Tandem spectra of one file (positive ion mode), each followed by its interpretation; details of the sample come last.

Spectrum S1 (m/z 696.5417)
- 81.0701 ... 6 = C6H9+
- 93.0701 ... 8 = C7H9+
- 94.0653 ... 10 = C6H8N+
- 95.0857 ... 6 = C7H11+
- 119.0857 ... 5 = C9H11+
- 250.2534 ... 6 = C17H32N+
- 262.2530 ... 100 = C18H32N+
- 280.2636 ... 6 = C18H34NO+
- 516.4783 ... 17 = C34H62NO2+
- 518.4948 ... 7 = C34H64NO2+
Call: Tentatively the lipid HexCer 34:3;O2 (C40H73NO8, [M+H]+). Elutes at 13.4 min.

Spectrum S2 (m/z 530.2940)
- 81.0701 ... 75 = C6H9+
- 93.0700 ... 100 = C7H9+
- 105.0700 ... 91 = C8H9+
- 107.0857 ... 100 = C8H11+
- 121.0650 ... 67 = C8H9O+
- 121.1013 ... 70 = C9H13+
- 147.1170 ... 75 = C11H15+
- 257.0811 ... 93 = C15H13O4+
- 275.2003 ... 69 = C18H27O2+
- 394.2104 ... 75
Call: Ion formula probably C26H44NO10+. Another ion of the same compound would help confirm this. Elutes at 13.5 min.

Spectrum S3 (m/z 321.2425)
- 79.0545 ... 46 = C6H7+
- 81.0701 ... 44 = C6H9+
- 93.0700 ... 35 = C7H9+
- 95.0857 ... 36 = C7H11+
- 97.0649 ... 48 = C6H9O+
- 105.0701 ... 34 = C8H9+
- 107.0856 ... 67 = C8H11+
- 133.1013 ... 31 = C10H13+
- 149.0964 ... 37 = C10H13O+
- 275.2006 ... 100 = C18H27O2+ loss of C2H6O
Call: Tentatively the lipid FA 18:4;O ethyl ester (C20H32O3, [M+H]+). Elutes at 13.5 min.

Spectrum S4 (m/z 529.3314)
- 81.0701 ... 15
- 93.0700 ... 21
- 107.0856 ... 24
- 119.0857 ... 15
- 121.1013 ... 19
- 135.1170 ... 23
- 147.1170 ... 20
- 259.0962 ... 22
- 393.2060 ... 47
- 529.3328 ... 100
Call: Tentative formulas, best first: C35H45O4+ (score 0.84, explains 100%). Assuming C35H45O4+: assigned ions: 393.2060 C25H29O4+, 259.0962 C15H15O4+, 147.1170 C11H15+, 135.1170 C10H15+, 121.1013 C9H13+, 119.0857 C9H11+, 107.0856 C8H11+, 93.0700 C7H9+, 81.0701 C6H9+. Elutes at 13.5 min.

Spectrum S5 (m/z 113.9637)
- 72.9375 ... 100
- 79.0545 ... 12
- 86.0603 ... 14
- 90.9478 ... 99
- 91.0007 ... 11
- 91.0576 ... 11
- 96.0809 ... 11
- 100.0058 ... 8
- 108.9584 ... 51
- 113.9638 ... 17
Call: Probably not a sample metabolite as such: iron adduct ion, FeC2H4NO+. Elutes at 13.5 min.

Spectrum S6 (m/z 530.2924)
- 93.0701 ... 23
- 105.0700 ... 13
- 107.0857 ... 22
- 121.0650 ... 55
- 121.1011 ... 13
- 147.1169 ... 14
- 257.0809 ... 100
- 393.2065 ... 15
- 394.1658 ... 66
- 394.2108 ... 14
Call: Low-mass fragments fit 147.1169 C11H15+, 121.1011 C9H13+, 107.0857 C8H11+, 105.0700 C8H9+, 93.0701 C7H9+. Tentative formulas, best first: C33H40NO5+ (score 0.13, explains 96%). Elutes at 13.5 min.

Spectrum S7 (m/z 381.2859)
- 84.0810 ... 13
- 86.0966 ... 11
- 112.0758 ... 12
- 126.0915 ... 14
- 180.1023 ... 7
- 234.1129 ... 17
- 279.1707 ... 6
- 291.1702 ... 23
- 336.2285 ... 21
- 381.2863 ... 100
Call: Precursor loses C2H7N to 336.2285. Low-mass fragments fit 86.0966 C5H12N+, 84.0810 C5H10N+. Possible markers: 86.0966 (leucine or isoleucine immonium), 84.0810 (lysine or pipecolate immonium). Tentative formulas, best first: C20H37N4O3+ (score 0.08, explains 73%). Elutes at 13.5 min.

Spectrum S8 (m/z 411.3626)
- 81.0701 ... 20 = C6H9+
- 83.0857 ... 30 = C6H11+
- 93.0700 ... 7 = C7H9+
- 95.0857 ... 14 = C7H11+
- 97.0649 ... 20 = C6H9O+
- 107.0856 ... 8 = C8H11+
- 109.0649 ... 13 = C7H9O+
- 135.1169 ... 8 = C10H15+
- 161.0964 ... 8 = C11H13O+
- 411.3628 ... 100 = C29H47O+ precursor
Call: Likely formula C29H46O ([M+H]+, ion C29H47O+). Likely class: Steroids and steroid derivatives. Elutes at 13.6 min.
Structure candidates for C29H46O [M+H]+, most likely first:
- 40% Stigmasta-4,6-dien-3-one, CCC(CCC(C)C1CCC2C3C=CC4=CC(=O)CCC4(C)C3CCC12C)C(C)C
- 6% Stigmasta-3,5-dien-7-one, CCC(CCC(C)C1CCC2C3C(=O)C=C4C=CCCC4(C)C3CCC12C)C(C)C
- 4% CCC(CCC(C)C1CCC2C3CC(=O)C4=CC=CCC4(C)C3CCC12C)C(C)C
- 50% something else

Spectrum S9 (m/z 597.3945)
- 95.0856 ... 20 = C7H11+
- 107.0857 ... 29 = C8H11+
- 109.1013 ... 22 = C8H13+
- 119.0858 ... 26 = C9H11+
- 121.1014 ... 23 = C9H13+
- 147.1170 ... 27 = C11H15+
- 203.1798 ... 49 = C15H23+
- 259.0964 ... 23 = C15H15O4+
- 461.2690 ... 28 = C30H37O4+
- 597.3951 ... 100 = C40H53O4+ precursor
Call: Ion formula probably C40H53O4+. Elutes at 13.6 min.

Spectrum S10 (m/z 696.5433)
- 79.0545 ... 5 = C6H7+
- 81.0701 ... 8 = C6H9+
- 93.0702 ... 7 = C7H9+
- 94.0653 ... 10 = C6H8N+
- 95.0856 ... 8 = C7H11+
- 119.0858 ... 5 = C9H11+
- 121.1012 ... 5 = C9H13+
- 250.2526 ... 6 = C17H32N+
- 262.2530 ... 100 = C18H32N+
- 516.4783 ... 17 = C34H62NO2+
Call: Tentatively the lipid HexCer 34:3;O2 (C40H73NO8, [M+H]+). Elutes at 13.6 min.

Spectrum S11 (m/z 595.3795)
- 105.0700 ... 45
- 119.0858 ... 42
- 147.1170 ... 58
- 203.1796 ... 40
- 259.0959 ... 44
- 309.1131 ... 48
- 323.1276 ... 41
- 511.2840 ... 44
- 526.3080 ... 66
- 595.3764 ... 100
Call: Low-mass fragments fit 147.1170 C11H15+, 119.0858 C9H11+, 105.0700 C8H9+. Tentative formulas, best first: C40H51O4+ (score 0.32, explains 100%). Elutes at 13.6 min.

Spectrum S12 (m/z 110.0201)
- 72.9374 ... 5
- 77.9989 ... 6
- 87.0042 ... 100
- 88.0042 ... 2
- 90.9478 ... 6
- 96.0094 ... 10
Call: Probably not a sample metabolite as such: magnesium adduct ion, MgC2H4N3O+. Elutes at 13.6 min.

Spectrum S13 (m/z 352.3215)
- 81.0701 ... 87 = C6H9+
- 83.0857 ... 26 = C6H11+
- 93.0700 ... 30 = C7H9+
- 95.0857 ... 94 = C7H11+
- 109.1014 ... 61 = C8H13+
- 121.1014 ... 39 = C9H13+
- 123.1171 ... 26 = C9H15+
- 135.1170 ... 32 = C10H15+
- 317.2842 ... 39 = C22H37O+ loss of H2O + NH3
- 335.2946 ... 100 = C22H39O2+ loss of NH3
Call: Tentatively the lipid FA 22:3 (C22H38O2, [M+NH4]+). Elutes at 13.6 min.

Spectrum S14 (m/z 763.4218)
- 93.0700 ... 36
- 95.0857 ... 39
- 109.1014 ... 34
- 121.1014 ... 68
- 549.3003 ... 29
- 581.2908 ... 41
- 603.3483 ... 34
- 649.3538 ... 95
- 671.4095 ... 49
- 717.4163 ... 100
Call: Precursor loses CH2O2 to 717.4163. Low-mass fragments fit 121.1014 C9H13+, 109.1014 C8H13+, 95.0857 C7H11+, 93.0700 C7H9+. Elutes at 13.7 min.

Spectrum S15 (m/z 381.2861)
- 84.0810 ... 13 = C5H10N+
- 86.0966 ... 11 = C5H12N+
- 112.0759 ... 11 = C6H10NO+
- 126.0915 ... 14 = C7H12NO+
- 180.1021 ... 7 = C10H14NO2+
- 234.1130 ... 16
- 261.1125 ... 6
- 291.1704 ... 22
- 336.2286 ... 20 = C18H30N3O3+ loss of C2H7N
- 381.2864 ... 100 = C20H37N4O3+ precursor
Call: Ion formula probably C20H37N4O3+. A better scan would help confirm this. Elutes at 13.7 min.
Structure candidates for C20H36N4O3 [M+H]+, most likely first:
- 25% CCCCN1C(=O)C(CC(=O)NCCCN(C)C)CC(C(=O)N(C)C)=C1C
- 75% something else

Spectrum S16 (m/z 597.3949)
- 81.0701 ... 16 = C6H9+
- 95.0857 ... 17 = C7H11+
- 107.0856 ... 16 = C8H11+
- 109.1013 ... 15 = C8H13+
- 119.0857 ... 15 = C9H11+
- 121.1012 ... 17 = C9H13+
- 147.1171 ... 17 = C11H15+
- 203.1796 ... 20 = C15H23+
- 461.2685 ... 13 = C30H37O4+
- 597.3937 ... 100 = C40H53O4+ precursor
Call: Ion formula probably C40H53O4+. Elutes at 13.7 min.

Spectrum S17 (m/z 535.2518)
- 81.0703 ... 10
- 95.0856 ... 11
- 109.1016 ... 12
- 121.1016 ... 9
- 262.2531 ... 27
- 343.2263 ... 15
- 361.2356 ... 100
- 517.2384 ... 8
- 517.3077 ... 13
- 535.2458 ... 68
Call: Low-mass fragments fit 121.1016 C9H13+, 109.1016 C8H13+, 95.0856 C7H11+, 81.0703 C6H9+. Tentative formulas, best first: C23H39N2O12+ (score 0.16, explains 83%). Elutes at 13.8 min.

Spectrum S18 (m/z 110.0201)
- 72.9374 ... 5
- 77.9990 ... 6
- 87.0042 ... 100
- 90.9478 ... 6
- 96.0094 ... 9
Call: Probably not a sample metabolite as such: magnesium adduct ion, MgC2H4N3O+. Elutes at 13.8 min.

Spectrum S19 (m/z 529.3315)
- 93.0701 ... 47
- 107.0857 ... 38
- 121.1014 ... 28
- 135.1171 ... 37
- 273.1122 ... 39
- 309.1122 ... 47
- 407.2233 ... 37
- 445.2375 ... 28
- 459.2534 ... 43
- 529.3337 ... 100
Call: Tentative formulas, best first: C35H45O4+ (score 0.59, explains 100%). The first would be C35H44O4 as [M+H]+. Assuming C35H45O4+: fragment formulas: 459.2534 C30H35O4+, 445.2375 C29H33O4+, 407.2233 C26H31O4+, 309.1122 C19H17O4+, 273.1122 C16H17O4+, 135.1171 C10H15+, 121.1014 C9H13+, 107.0857 C8H11+, 93.0701 C7H9+. Elutes at 13.8 min.

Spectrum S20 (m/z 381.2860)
- 84.0810 ... 17 = C5H10N+
- 86.0966 ... 14 = C5H12N+
- 109.1013 ... 13 = C8H13+
- 112.0758 ... 13 = C6H10NO+
- 126.0915 ... 18 = C7H12NO+
- 234.1128 ... 19
- 261.1121 ... 21
- 291.1702 ... 26
- 336.2281 ... 24 = C18H30N3O3+ loss of C2H7N
- 381.2861 ... 100 = C20H37N4O3+ precursor
Call: Ion formula probably C20H37N4O3+. A better scan would help confirm this. Elutes at 13.9 min.
Structure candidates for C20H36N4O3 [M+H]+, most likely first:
- 25% CCCCN1C(=O)C(CC(=O)NCCCN(C)C)CC(C(=O)N(C)C)=C1C
- 75% something else

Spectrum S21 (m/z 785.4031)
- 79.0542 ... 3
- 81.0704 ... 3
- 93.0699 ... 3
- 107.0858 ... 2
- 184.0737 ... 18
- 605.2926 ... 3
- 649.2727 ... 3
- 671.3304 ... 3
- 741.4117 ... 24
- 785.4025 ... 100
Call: Precursor loses CO2 to 741.4117. Low-mass fragments fit 107.0858 C8H11+, 93.0699 C7H9+, 81.0704 C6H9+, 79.0542 C6H7+. Elutes at 13.9 min.

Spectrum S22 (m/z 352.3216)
- 81.0701 ... 91 = C6H9+
- 83.0858 ... 36 = C6H11+
- 93.0700 ... 28 = C7H9+
- 95.0856 ... 96 = C7H11+
- 109.1013 ... 53 = C8H13+
- 121.1012 ... 27 = C9H13+
- 123.1171 ... 25 = C9H15+
- 216.1023 ... 71
- 335.2946 ... 100 = C22H39O2+ loss of NH3
- 352.3211 ... 25 = C22H42NO2+ precursor
Call: Tentatively the lipid FA 22:3 (C22H38O2, [M+NH4]+). Elutes at 14.0 min.

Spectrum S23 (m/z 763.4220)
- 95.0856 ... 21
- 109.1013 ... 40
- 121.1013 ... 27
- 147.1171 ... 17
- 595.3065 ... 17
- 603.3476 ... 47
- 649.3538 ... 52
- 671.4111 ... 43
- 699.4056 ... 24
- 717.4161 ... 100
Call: Precursor loses CH2O2 to 717.4161, CH2O2 + H2O to 699.4056. Low-mass fragments fit 147.1171 C11H15+, 121.1013 C9H13+, 109.1013 C8H13+, 95.0856 C7H11+. Elutes at 14.0 min.

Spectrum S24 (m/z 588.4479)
- 71.0860 ... 26 = C5H11+
- 89.0598 ... 100
- 121.0649 ... 44 = C8H9O+
- 133.0860 ... 76
- 165.0913 ... 23 = C10H13O2+
- 177.1127 ... 21
- 333.2798 ... 26
- 393.2075 ... 17
- 403.2319 ... 23 = C20H35O8+
- 447.3479 ... 19
Call: [M+NH4]+ of C32H58O8; a weak lead is CCCCCCCCCCCCc1ccc(OCCOCCOCCOCCOCCOCCOCCO)cc1 or something close to it. Elutes at 14.0 min.
Structure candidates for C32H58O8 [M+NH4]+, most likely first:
- 9% CCCCCCCCCCCCc1ccc(OCCOCCOCCOCCOCCOCCOCCO)cc1
- 3% CCCCCCCCCCC(C)c1ccc(OCCOCCOCCOCCOCCOCCOCCO)cc1 (in silico)
- 88% something else

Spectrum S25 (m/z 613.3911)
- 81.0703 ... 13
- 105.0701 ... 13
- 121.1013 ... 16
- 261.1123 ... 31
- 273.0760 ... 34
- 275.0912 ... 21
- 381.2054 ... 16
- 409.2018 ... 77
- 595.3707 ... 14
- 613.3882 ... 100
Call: Low-mass fragments fit 121.1013 C9H13+, 105.0701 C8H9+, 81.0703 C6H9+. Tentative formulas, best first: C40H53O5+ (score 0.12, explains 95%). Elutes at 14.0 min.

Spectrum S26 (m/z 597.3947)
- 81.0702 ... 16 = C6H9+
- 95.0857 ... 15 = C7H11+
- 107.0856 ... 16 = C8H11+
- 109.1014 ... 14 = C8H13+
- 121.1013 ... 13 = C9H13+
- 203.1796 ... 18 = C15H23+
- 259.0963 ... 41 = C15H15O4+
- 283.0968 ... 15 = C17H15O4+
- 461.2687 ... 21 = C30H37O4+
- 597.3931 ... 100 = C40H53O4+ precursor
Call: Ion formula probably C40H53O4+. Elutes at 14.0 min.

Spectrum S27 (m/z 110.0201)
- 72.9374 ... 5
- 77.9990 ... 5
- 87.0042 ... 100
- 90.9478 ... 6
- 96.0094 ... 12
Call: Probably not a sample metabolite as such: magnesium adduct ion, MgC2H4N3O+. Elutes at 14.1 min.

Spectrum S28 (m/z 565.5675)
- 81.0702 ... 2
- 95.0857 ... 3
- 109.1015 ... 3
- 281.2949 ... 24 = C18H37N2+
- 282.2791 ... 100 = C18H36NO+
- 299.3055 ... 19 = C18H39N2O+
- 309.3262 ... 25 = C20H41N2+
- 310.3102 ... 95 = C20H40NO+
- 327.3368 ... 17 = C20H43N2O+
- 565.5658 ... 14 = C36H73N2O2+ precursor
Call: Likely N-[2-(hexadecanoylamino)ethyl]octadecanamide, CCCCCCCCCCCCCCCCCC(=O)NCCNC(=O)CCCCCCCCCCCCCCC or a close isomer (C36H72N2O2, [M+H]+). Likely class: Fatty Acyls. Elutes at 14.1 min.
Structure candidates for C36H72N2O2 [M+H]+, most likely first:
- 73% N-[2-(hexadecanoylamino)ethyl]octadecanamide, CCCCCCCCCCCCCCCCCC(=O)NCCNC(=O)CCCCCCCCCCCCCCC
- 27% something else

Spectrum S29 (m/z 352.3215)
- 81.0701 ... 83 = C6H9+
- 83.0858 ... 39 = C6H11+
- 93.0700 ... 23 = C7H9+
- 95.0856 ... 82 = C7H11+
- 107.0857 ... 21 = C8H11+
- 109.1014 ... 38 = C8H13+
- 121.1013 ... 21 = C9H13+
- 317.2836 ... 21 = C22H37O+ loss of H2O + NH3
- 335.2947 ... 100 = C22H39O2+ loss of NH3
- 352.3206 ... 24 = C22H42NO2+ precursor
Call: Tentatively the lipid FA 22:3 (C22H38O2, [M+NH4]+). Elutes at 14.1 min.

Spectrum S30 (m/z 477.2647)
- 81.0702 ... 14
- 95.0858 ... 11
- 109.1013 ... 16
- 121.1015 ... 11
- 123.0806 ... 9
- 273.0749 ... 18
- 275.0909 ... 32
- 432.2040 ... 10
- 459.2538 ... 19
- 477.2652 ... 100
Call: Precursor loses H2O to 459.2538. Tentative formulas, best first: C30H37O5+ (score 0.89, explains 91%). Assuming C30H37O5+: fragment formulas: 459.2538 C30H35O4+, 275.0909 C15H15O5+, 273.0749 C15H13O5+, 123.0806 C8H11O+, 121.1015 C9H13+, 109.1013 C8H13+, 95.0858 C7H11+, 81.0702 C6H9+. Elutes at 14.1 min.

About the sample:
Organism: Solanum lycopersicum
Instrument: Q Exactive
Method: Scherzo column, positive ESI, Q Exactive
Material: Surface
Extract: moist swab (50% ethanol)
Title: Tomato Endophyte Positive Mode
Keywords: Tomato, Endophyte
